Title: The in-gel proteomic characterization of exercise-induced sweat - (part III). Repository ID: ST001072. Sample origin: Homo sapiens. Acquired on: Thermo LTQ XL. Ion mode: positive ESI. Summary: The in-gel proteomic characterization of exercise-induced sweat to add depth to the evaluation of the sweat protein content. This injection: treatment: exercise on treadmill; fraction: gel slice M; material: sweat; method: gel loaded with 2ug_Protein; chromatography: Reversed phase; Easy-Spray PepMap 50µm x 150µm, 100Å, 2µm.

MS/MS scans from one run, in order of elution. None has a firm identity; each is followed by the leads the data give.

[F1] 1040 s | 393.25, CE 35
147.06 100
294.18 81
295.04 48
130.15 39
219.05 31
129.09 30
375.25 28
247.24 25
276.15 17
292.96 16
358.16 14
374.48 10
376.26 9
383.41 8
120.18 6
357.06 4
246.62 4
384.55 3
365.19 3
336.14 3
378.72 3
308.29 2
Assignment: Best ion formula, uncertain: C20H33N4O4+. The call may need more than this one scan. (p = 0.73).
Structure candidates for C20H32N4O4 [M+H]+, most likely first: phenylalanylvalyllysine, CC(C)C(NC(=O)C(N)Cc1ccccc1)C(=O)NC(CCCCN)C(=O)O, p=0.46 | none of these, p=0.54

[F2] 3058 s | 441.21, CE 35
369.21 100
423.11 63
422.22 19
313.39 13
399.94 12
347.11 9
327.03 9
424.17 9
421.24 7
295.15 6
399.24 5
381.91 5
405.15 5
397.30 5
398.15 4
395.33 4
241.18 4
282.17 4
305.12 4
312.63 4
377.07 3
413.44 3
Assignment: Best ion formula, uncertain: C20H34NaO9+. The call may need more than this one scan.

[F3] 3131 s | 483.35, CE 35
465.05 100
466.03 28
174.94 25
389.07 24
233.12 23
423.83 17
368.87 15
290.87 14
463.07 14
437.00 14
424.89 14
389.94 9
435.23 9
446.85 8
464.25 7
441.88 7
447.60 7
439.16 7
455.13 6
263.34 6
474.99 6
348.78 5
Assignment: Best ion formula, uncertain: C24H51O9+. The call may need more than this one scan.

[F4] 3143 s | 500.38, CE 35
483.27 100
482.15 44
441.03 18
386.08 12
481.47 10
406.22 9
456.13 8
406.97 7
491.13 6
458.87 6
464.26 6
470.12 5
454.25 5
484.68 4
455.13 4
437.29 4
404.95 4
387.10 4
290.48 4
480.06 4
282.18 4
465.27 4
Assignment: Best ion formula, uncertain: C24H54NO9+. The call may need more than this one scan.

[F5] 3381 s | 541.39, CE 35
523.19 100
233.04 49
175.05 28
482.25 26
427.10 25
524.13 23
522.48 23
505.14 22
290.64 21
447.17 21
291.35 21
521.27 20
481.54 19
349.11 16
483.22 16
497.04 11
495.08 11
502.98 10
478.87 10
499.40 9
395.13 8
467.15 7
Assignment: Best ion formula, uncertain: C27H57O10+. The call may need more than this one scan.
